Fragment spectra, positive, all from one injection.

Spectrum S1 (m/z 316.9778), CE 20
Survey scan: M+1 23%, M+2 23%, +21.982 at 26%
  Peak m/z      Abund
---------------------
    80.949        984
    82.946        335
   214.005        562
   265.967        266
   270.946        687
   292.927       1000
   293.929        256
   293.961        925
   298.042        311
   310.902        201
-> Reads as inorganic or metal-containing ion. Retention time: 1.0 min.

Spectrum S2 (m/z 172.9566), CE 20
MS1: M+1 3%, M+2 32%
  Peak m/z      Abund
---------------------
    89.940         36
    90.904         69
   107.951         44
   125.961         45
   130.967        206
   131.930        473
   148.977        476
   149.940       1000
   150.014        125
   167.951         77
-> Reads as inorganic or metal-containing ion. Retention time: 1.0 min.

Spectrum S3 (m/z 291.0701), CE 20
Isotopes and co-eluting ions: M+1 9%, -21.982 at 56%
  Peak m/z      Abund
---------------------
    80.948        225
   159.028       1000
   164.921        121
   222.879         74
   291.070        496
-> [M+Na]+ of C10H12N4O5; best candidate, uncertain: Inosine, O=c1nc[nH]c2c1ncn2C1OC(CO)C(O)C1O. Likely class: Purine nucleosides. Retention time: 1.0 min.
Chance of each structure for C10H12N4O5 [M+Na]+: Inosine, O=c1nc[nH]c2c1ncn2C1OC(CO)C(O)C1O: 0.67; Allopurinol riboside, OCC1OC(n2ncc3c(O)ncnc32)C(O)C1O: 0.06; other: 0.27
Assigned peaks: 159.028 C5H4N4NaO+ loss of C5H8O4; 291.070 precursor

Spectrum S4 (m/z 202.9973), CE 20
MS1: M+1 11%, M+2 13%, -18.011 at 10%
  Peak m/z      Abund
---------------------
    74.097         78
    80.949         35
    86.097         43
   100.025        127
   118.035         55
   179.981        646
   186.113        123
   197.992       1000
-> Probably not a sample metabolite as such: magnesium adduct ion, MgC4H7N2O4S+. Retention time: 1.0 min.

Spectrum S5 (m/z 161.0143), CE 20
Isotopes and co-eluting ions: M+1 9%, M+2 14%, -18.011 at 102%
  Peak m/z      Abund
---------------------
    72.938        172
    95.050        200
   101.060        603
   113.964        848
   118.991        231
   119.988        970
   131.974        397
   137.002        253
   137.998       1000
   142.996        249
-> Probably not a sample metabolite as such: chromium adduct ion, CrC3H11NO3+. Retention time: 1.0 min.

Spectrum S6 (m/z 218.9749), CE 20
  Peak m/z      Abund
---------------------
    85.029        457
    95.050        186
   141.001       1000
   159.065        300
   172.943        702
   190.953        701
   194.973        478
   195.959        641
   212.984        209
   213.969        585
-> Reads as inorganic or metal-containing ion. The spectrum may be mixed. Retention time: 1.0 min.

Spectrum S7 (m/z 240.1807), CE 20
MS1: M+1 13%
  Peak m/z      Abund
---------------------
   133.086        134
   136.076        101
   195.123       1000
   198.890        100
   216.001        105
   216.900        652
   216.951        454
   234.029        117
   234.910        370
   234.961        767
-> Ion formula probably C10H26NO5+. This spectrum alone may not be enough to confirm it. Retention time: 1.1 min.

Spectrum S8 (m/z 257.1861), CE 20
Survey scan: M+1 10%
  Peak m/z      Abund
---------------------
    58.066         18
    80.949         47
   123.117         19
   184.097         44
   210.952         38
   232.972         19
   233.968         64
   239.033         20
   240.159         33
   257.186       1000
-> The ion is C13H25N2O3+. A better scan would help confirm this. Retention time: 1.1 min.

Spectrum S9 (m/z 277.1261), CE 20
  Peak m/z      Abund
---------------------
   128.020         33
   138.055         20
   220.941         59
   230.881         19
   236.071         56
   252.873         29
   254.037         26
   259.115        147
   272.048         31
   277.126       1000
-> Losses from the precursor: H2O to 259.115. The spectrum may be mixed. Retention time: 1.1 min.

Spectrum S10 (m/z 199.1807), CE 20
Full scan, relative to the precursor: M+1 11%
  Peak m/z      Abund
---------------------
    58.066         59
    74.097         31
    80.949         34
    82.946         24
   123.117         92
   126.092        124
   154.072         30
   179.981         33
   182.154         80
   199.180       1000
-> Likely formula C11H22N2O ([M+H]+, ion C11H23N2O+). Retention time: 1.1 min.
Assigned peaks: 58.066 C3H8N+ loss of C8H15NO; 74.097 C4H12N+ loss of C7H11NO; 123.117 C9H15+ loss of C2H8N2O; 126.092 C7H12NO+ loss of C4H11N; 182.154 C11H20NO+ loss of NH3; 199.180 precursor

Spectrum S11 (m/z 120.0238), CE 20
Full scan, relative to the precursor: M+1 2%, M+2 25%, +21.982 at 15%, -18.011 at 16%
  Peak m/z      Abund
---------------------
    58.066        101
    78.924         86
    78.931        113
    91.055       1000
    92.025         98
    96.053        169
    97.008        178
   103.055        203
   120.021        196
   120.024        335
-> Unassigned. Retention time: 1.1 min.

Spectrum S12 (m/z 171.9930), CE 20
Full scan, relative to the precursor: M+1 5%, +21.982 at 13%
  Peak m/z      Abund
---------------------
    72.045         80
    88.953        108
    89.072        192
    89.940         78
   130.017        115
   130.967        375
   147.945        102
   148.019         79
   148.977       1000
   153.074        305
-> Reads as inorganic or metal-containing ion. Retention time: 1.1 min.

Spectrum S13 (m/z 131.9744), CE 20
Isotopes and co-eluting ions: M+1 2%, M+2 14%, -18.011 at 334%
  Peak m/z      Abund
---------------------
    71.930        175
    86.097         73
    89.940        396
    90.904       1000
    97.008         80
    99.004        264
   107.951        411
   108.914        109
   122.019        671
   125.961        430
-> Reads as inorganic or metal-containing ion. Retention time: 1.1 min.

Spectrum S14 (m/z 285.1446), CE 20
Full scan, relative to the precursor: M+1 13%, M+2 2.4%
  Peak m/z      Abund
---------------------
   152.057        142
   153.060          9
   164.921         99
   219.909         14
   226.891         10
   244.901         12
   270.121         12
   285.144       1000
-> C13H20N2O5, seen as [M+H]+; assigned to Palythene, CC=CNC1=C(OC)C(=NCC(=O)O)CC(O)(CO)C1. Likely class: Carboxylic acids and derivatives. A better scan would help confirm this. Retention time: 1.1 min.
Chance of each structure for C13H20N2O5 [M+H]+: Palythene, CC=CNC1=C(OC)C(=NCC(=O)O)CC(O)(CO)C1: 0.92; other: 0.08
Assigned peaks: 152.057 C4H10NO5+ loss of C9H11N; 285.144 precursor

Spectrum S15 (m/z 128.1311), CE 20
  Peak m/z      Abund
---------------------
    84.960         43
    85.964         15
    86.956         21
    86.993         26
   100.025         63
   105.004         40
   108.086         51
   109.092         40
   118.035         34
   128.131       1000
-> No annotation. The spectrum may be mixed. Retention time: 1.1 min.

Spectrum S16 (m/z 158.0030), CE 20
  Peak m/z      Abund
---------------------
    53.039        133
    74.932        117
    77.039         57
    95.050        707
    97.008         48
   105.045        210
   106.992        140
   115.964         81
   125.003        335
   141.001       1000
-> Unknown. The spectrum may be mixed. Retention time: 1.1 min.

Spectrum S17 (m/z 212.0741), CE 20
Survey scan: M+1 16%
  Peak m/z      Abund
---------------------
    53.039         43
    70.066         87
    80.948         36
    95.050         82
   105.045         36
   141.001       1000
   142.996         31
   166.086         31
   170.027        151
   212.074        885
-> Tentatively 1-(benzenesulfonyl)pyrrolidine, O=S(=O)(c1ccccc1)N1CCCC1 or a related isomer (C10H13NO2S, [M+H]+). Likely class: Benzene and substituted derivatives. Retention time: 1.1 min.
Chance of each structure for C10H13NO2S [M+H]+: 1-(benzenesulfonyl)pyrrolidine, O=S(=O)(c1ccccc1)N1CCCC1: 0.43; other: 0.57
Assigned peaks: 53.039 C4H5+ loss of C6H9NO2S; 70.066 C4H8N+ loss of C6H6O2S; 95.050 C6H7O+ loss of C4H7NOS; 141.001 C6H5O2S+ loss of C4H9N; 170.027 C7H8NO2S+ loss of C3H6; 212.074 precursor

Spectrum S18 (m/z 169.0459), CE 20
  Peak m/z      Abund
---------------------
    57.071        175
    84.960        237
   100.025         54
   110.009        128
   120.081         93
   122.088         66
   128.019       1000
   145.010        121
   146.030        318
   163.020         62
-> Probably not a sample metabolite as such: magnesium adduct ion, MgC5H9N2O3+. The spectrum may be mixed. Retention time: 1.1 min.

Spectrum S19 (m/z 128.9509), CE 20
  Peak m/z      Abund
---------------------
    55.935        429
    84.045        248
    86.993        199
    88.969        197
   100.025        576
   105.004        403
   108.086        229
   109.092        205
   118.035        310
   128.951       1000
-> Ion formula probably C2H3Cl2O2+. This spectrum alone may not be enough to confirm it. The spectrum may be mixed. Retention time: 1.1 min.

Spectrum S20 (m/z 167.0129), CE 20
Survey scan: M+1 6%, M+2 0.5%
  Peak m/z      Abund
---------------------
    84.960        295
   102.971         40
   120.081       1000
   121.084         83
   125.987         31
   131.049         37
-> Probably not a sample metabolite as such: calcium adduct ion, CaC5H7N2O2+. A better scan would help confirm this. Retention time: 1.1 min.

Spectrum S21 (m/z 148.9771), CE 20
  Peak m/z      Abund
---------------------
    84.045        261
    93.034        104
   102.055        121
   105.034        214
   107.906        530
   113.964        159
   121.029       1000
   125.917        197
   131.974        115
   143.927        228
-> No annotation. The spectrum may be mixed. Retention time: 1.2 min.

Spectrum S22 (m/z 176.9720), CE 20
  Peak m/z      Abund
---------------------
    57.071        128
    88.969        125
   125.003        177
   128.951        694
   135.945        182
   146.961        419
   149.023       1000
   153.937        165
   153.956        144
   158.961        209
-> Probably not a sample metabolite as such: iron adduct ion, FeC3H7NO4+. The spectrum may be mixed. Retention time: 1.2 min.

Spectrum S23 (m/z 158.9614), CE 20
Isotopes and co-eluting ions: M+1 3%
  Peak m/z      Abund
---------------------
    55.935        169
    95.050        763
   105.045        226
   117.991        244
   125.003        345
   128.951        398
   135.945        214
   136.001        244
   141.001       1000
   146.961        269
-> Losses from the precursor: CH2O to 128.951. Retention time: 1.2 min.

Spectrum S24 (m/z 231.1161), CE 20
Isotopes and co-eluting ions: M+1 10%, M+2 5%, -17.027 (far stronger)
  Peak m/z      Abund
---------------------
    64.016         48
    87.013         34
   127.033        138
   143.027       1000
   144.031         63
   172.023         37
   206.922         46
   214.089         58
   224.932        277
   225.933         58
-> Tentative formulas, best first: C10H19N2O2S+ (40% of fragment height). Assuming C10H19N2O2S+: peaks explained: 214.089 C10H16NO2S+, 143.027 C5H7N2OS+, 127.033 C5H7N2S+. Retention time: 1.2 min.

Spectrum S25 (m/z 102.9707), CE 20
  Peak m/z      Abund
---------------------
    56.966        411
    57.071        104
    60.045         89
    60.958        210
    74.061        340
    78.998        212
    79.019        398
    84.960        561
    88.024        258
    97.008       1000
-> Losses from the precursor: H2O to 84.960, CH2O2 to 56.966. The spectrum may be mixed. Retention time: 1.2 min.

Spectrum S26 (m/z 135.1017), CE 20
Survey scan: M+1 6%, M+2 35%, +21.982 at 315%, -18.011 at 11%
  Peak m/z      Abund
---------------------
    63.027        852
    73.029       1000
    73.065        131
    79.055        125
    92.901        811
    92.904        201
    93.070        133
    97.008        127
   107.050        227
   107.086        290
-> Likely formula C6H14O3 ([M+H]+, ion C6H15O3+). Retention time: 1.2 min.

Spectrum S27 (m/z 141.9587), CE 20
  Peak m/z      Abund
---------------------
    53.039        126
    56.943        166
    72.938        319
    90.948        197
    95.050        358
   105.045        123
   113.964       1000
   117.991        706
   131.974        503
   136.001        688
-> Probably not a sample metabolite as such: iron adduct ion, FeC3H4NO2+. A better scan would help confirm this. The spectrum may be mixed. Retention time: 1.2 min.

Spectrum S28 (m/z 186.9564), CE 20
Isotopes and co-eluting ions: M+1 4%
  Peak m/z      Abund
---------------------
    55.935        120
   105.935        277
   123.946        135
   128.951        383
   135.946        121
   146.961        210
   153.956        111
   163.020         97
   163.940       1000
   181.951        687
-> Reads as inorganic or metal-containing ion. Retention time: 1.2 min.

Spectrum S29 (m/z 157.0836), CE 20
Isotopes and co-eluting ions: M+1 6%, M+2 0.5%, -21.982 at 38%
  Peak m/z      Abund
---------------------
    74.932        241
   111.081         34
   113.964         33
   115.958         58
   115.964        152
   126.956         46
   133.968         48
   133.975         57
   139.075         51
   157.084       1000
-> The ion is C6H14NaO3+. Another ion of the same compound would help confirm this. Retention time: 1.2 min.

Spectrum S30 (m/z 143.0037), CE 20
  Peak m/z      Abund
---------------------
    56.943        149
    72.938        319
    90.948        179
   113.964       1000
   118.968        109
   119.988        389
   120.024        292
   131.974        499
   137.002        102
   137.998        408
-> Reads as inorganic or metal-containing ion. The spectrum may be mixed. Retention time: 1.2 min.

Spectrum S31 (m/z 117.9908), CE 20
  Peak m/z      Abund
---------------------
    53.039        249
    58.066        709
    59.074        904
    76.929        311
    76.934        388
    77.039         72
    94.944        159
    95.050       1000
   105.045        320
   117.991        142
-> Unknown. The spectrum may be mixed. Retention time: 1.2 min.

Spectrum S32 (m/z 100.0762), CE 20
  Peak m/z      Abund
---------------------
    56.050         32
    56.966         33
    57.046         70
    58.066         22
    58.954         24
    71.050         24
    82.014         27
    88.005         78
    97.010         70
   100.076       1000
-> No confident match or formula. The spectrum may be mixed. Retention time: 1.2 min.

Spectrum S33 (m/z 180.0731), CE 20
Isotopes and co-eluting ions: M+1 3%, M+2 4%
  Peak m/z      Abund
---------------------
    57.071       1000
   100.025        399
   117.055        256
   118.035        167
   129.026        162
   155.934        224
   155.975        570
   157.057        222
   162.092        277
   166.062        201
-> No confident match or formula. Retention time: 1.2 min.

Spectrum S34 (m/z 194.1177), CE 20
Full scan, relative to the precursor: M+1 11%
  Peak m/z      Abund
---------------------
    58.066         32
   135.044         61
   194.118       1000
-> [M]+ of C11H16NO2; best candidate, uncertain: (4-carboxyphenyl)methyl-trimethylazanium, C[N+](C)(C)Cc1ccc(C(=O)O)cc1. Retention time: 1.3 min.
Chance of each structure for C11H16NO2 [M]+: (4-carboxyphenyl)methyl-trimethylazanium, C[N+](C)(C)Cc1ccc(C(=O)O)cc1: 0.58; (3-carboxyphenyl)methyl-trimethylazanium, C[N+](C)(C)Cc1cccc(C(=O)O)c1: 0.06; other: 0.36
Assigned peaks: 58.066 C3H8N+ loss of C8H8O2; 135.044 C8H7O2+ loss of C3H9N; 194.118 precursor

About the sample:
MS platform: Thermo Q Exactive HF hybrid Orbitrap
Run type: pooled QC
Sample: material: Phytoplankton
Dataset: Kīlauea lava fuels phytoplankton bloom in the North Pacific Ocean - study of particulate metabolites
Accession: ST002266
